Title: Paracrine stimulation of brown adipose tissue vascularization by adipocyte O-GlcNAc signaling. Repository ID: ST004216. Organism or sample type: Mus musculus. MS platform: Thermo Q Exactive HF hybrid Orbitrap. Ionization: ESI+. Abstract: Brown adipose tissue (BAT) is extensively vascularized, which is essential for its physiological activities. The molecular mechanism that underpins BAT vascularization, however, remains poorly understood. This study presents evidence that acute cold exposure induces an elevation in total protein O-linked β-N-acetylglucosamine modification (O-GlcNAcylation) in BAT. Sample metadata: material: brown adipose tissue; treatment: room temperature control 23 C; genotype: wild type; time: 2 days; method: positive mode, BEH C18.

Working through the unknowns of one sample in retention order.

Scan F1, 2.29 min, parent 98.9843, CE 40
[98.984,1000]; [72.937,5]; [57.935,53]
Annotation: Reads as inorganic or metal-containing ion. (p = 0.80)

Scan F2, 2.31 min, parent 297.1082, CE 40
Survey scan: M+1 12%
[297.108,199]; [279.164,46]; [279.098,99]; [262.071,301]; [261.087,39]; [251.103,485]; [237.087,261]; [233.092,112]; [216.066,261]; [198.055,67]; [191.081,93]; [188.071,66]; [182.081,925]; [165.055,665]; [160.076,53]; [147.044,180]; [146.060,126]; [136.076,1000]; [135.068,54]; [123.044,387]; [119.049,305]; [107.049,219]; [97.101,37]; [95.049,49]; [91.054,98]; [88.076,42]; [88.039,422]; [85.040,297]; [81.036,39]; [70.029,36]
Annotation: Likely Aspartyltyrosine, NC(CC(=O)O)C(=O)NC(Cc1ccc(O)cc1)C(=O)O or a close isomer (C13H16N2O6, [M+H]+). (p = 0.73).
Possible structures for C13H16N2O6 [M+H]+ (probability): Aspartyltyrosine, NC(CC(=O)O)C(=O)NC(Cc1ccc(O)cc1)C(=O)O, p=0.73; NC(CC(=O)NC(Cc1ccc(O)cc1)C(=O)O)C(=O)O, p=0.04; not listed, p=0.23
Annotated peaks: 297.108 = C13H17N2O6+ precursor; 279.098 = C13H15N2O5+ (loss of H2O); 262.071 = C13H12NO5+ (loss of H2O + NH3); 251.103 = C12H15N2O4+ (loss of CH2O2); 237.087 = C11H13N2O4+ (loss of C2H4O2); 233.092 = C12H13N2O3+ (loss of CH2O2 + H2O); 216.066 = C12H10NO3+ (loss of CH7NO3); 198.055 = C12H8NO2+ (loss of CH9NO4); 191.081 = C10H11N2O2+; 188.071 = C11H10NO2+; 182.081 = C9H12NO3+; 165.055 = C9H9O3+; 160.076 = C10H10NO+; 147.044 = C9H7O2+; 146.060 = C9H8NO+; 136.076 = C8H10NO+; 123.044 = C7H7O2+; 119.049 = C8H7O+; 107.049 = C7H7O+; 95.049 = C6H7O+; 91.054 = C7H7+; 88.076 = C4H10NO+; 88.039 = C3H6NO2+; 85.040 = C3H5N2O+

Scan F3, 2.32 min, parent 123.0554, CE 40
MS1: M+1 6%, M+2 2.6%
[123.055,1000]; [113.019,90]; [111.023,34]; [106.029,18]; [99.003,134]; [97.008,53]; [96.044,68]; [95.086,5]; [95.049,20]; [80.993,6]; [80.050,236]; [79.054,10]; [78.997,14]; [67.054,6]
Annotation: [M+H]+ of C6H6N2O, probably Nicotinamide, NC(=O)c1cccnc1.

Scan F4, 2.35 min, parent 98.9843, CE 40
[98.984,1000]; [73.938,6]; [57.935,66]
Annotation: Reads as inorganic or metal-containing ion. (p = 0.80)

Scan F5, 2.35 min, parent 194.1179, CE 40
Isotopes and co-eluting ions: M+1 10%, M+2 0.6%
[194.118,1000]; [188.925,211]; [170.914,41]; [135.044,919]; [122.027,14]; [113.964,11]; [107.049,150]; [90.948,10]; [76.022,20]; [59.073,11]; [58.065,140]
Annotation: [M]+ of C11H16NO2; best candidate, uncertain: (4-carboxyphenyl)methyl-trimethylazanium, C[N+](C)(C)Cc1ccc(C(=O)O)cc1. Likely class: Benzene and substituted derivatives. (p = 0.67).
Possible structures for C11H16NO2 [M]+ (probability): (4-carboxyphenyl)methyl-trimethylazanium, C[N+](C)(C)Cc1ccc(C(=O)O)cc1, p=0.67; (3-carboxyphenyl)methyl-trimethylazanium, C[N+](C)(C)Cc1cccc(C(=O)O)c1, p=0.03; not listed, p=0.30
Annotated peaks: 194.118 = C11H16NO2+ precursor; 135.044 = C8H7O2+ (loss of C3H9N); 107.049 = C7H7O+ (loss of C4H9NO); 58.065 = C3H8N+

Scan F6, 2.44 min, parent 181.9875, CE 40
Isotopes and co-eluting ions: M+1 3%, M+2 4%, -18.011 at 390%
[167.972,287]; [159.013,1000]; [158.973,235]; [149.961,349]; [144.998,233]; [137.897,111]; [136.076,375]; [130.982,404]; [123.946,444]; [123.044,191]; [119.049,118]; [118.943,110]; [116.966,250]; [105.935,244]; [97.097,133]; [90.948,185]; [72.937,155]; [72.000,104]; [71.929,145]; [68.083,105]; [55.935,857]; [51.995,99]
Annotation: Reads as inorganic or metal-containing ion. (p = 0.80)

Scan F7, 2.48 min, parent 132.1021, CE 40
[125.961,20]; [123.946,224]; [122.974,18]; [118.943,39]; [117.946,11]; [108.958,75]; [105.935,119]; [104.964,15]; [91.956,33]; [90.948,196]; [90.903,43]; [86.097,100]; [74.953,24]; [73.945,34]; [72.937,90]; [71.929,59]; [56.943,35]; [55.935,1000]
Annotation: The ion is C6H14NO2+. Much of the strong signal is not assigned to this ion. The spectrum may be mixed.

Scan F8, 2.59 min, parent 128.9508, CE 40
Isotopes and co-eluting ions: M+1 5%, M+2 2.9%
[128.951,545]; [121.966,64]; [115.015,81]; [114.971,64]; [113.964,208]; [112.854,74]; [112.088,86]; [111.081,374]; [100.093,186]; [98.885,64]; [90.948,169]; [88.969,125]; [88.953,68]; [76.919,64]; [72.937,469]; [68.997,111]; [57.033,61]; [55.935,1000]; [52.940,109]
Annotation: Probably not a sample metabolite as such: iron adduct ion, FeC2H3NO2+. (p = 0.97)

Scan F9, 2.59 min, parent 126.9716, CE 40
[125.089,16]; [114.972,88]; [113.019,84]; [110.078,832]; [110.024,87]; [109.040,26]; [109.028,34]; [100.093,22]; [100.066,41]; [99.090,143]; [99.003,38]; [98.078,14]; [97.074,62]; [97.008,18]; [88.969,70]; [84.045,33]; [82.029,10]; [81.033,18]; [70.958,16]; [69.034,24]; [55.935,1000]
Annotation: Probably not a sample metabolite as such: iron adduct ion, FeC3H5NO+. (p = 0.95) The spectrum may be mixed.

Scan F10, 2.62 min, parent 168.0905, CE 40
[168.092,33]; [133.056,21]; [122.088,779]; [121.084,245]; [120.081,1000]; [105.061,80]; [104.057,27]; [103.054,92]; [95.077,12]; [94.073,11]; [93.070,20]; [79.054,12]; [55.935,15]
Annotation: Unknown. The spectrum may be mixed.

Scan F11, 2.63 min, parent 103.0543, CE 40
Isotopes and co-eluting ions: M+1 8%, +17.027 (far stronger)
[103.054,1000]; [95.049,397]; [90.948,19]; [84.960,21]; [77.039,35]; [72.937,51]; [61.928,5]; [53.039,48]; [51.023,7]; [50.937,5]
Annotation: Ion formula probably C8H7+.

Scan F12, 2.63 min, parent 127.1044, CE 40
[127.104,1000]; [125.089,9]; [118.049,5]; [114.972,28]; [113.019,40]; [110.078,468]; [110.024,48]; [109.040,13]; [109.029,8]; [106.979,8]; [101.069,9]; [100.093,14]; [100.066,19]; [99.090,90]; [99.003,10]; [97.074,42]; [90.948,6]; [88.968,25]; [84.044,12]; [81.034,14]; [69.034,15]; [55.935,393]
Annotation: Neutral losses: NH3 to 110.078.

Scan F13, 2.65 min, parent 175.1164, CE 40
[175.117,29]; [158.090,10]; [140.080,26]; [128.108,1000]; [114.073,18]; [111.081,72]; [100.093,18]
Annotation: Not annotated.

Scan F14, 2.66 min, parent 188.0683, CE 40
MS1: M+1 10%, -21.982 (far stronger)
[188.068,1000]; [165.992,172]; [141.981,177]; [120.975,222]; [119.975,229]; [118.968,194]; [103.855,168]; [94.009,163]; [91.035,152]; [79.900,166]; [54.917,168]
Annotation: The ion is C9H11NNaO2+. This ion alone may not settle the call. Much of the strong signal is not assigned to this ion.

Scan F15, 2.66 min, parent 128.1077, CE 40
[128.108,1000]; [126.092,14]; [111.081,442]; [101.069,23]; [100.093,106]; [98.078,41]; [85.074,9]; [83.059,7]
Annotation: Ion formula probably C7H14NO+. (p = 0.79).
Annotated peaks: 128.108 = C7H14NO+ precursor; 111.081 = C7H11O+ (loss of NH3)

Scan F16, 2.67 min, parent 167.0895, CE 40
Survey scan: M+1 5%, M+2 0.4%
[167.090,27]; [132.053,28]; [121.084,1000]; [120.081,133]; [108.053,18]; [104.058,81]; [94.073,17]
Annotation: The ion is C9H12NO2+. What was isolated is the M+1 isotope of that ion.
